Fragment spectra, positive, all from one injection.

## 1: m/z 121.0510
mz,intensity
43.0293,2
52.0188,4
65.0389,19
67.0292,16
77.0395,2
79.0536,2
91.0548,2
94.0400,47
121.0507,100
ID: [M+H]+ of C5H4N4, probably Purine, c1ncc2nc[nH]c2n1.
Fragment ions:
- m/z 52.0188 C3H2N+ (C2H3N3 lost)
- m/z 67.0292 C3H3N2+ (C2H2N2 lost)
- m/z 94.0400 C4H4N3+ (HCN lost)
- m/z 121.0507 precursor
Ranked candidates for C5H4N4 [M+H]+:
- Purine, c1ncc2nc[nH]c2n1: 83%
- not listed: 17%

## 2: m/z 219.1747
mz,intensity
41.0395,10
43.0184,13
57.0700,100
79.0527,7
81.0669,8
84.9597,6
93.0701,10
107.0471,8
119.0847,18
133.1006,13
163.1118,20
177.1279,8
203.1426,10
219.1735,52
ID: Tentatively 3,5-Di-tert-butyl-4-hydroxybenzyl alcohol, CC(C)(C)c1cc(CO)cc(C(C)(C)C)c1O (C15H24O2, [M+H-H2O]+).
Fragment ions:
- m/z 41.0395 C3H5+
- m/z 43.0184 C2H3O+
- m/z 57.0700 C4H9+
- m/z 93.0701 C7H9+
- m/z 119.0847 C9H11+
- m/z 133.1006 C10H13+ (C5H10O lost)
- m/z 163.1118 C11H15O+ (C4H8 lost)
- m/z 177.1279 C12H17O+ (C3H6 lost)
- m/z 203.1426 C14H19O+ (CH4 lost)
- m/z 219.1735 precursor
Ranked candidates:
- 3,5-Di-tert-butyl-4-hydroxybenzyl alcohol, CC(C)(C)c1cc(CO)cc(C(C)(C)C)c1O as [M+H-H2O]+: 51%
- C=C1C=C(C(C)(C)C)C(=O)C(C(C)(C)C)=C1 as [M+H]+: 5%
- not listed: 44%

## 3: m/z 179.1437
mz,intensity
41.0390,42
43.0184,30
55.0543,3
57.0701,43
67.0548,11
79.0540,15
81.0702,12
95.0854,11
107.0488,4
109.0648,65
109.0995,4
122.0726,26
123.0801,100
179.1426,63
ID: Ion C12H19O+, likely [M+H]+ of C12H18O; structure open.
Fragment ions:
- m/z 41.0390 C3H5+
- m/z 43.0184 C2H3O+
- m/z 57.0701 C4H9+
- m/z 67.0548 C5H7+
- m/z 79.0540 C6H7+
- m/z 81.0702 C6H9+ (C6H10O lost)
- m/z 95.0854 C7H11+ (C5H8O lost)
- m/z 109.0648 C7H9O+ (C5H10 lost)
- m/z 122.0726 C8H10O+•
- m/z 123.0801 C8H11O+ (C4H8 lost)
- m/z 179.1426 precursor

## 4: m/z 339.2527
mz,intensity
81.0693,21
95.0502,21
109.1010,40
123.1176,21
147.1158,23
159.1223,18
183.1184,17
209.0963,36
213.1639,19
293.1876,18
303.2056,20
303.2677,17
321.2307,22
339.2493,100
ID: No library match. No confident formula. Low-mass fragments fit 109.1010 C8H13+, 81.0693 C6H9+.

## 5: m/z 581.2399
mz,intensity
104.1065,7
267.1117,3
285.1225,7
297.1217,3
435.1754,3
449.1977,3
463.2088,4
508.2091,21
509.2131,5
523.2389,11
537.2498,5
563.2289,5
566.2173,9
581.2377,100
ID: Ion C33H33N4O6+, likely [M+H]+ of C33H32N4O6; structure open. Class: Tetrapyrroles and derivatives. A better scan would help confirm this.
Fragment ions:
- m/z 104.1065 C5H14NO+
- m/z 267.1117 C16H15N2O2+
- m/z 285.1225 C16H17N2O3+
- m/z 297.1217 C17H17N2O3+
- m/z 449.1977 C28H25N4O2+
- m/z 463.2088 C26H29N3O5+•
- m/z 537.2498 C32H33N4O4+ (CO2 lost)
- m/z 563.2289 C33H31N4O5+ (H2O lost)
- m/z 566.2173 C32H30N4O6+•
- m/z 581.2377 precursor

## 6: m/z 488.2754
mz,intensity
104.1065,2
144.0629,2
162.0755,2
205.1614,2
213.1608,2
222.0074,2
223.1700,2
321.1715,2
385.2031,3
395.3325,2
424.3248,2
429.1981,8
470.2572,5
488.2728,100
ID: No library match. No confident formula. Low-mass fragments fit 104.1065 C5H14NO+.

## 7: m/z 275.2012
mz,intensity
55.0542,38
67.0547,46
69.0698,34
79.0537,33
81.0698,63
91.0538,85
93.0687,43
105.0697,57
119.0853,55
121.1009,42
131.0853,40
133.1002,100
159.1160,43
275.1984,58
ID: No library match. No confident formula. Low-mass fragments fit 159.1160 C12H15+, 131.0853 C10H11+, 121.1009 C9H13+, 119.0853 C9H11+, 105.0697 C8H9+, 91.0538 C7H7+, 81.0698 C6H9+, 79.0537 C6H7+, 69.0698 C5H9+, 67.0547 C5H7+, 55.0542 C4H7+.

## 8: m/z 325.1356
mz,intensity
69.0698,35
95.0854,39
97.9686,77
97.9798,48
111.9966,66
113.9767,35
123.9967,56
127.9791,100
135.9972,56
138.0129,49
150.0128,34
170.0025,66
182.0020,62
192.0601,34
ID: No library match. No confident formula. Low-mass fragments fit 95.0854 C7H11+, 69.0698 C5H9+.

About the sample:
Species: Homo sapiens
Acquired on: 6545 Q-TOF LC/MS
Study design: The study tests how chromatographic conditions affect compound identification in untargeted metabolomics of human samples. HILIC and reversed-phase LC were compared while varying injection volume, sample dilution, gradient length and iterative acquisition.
Sample metadata: dose: 40 uL injection
Title: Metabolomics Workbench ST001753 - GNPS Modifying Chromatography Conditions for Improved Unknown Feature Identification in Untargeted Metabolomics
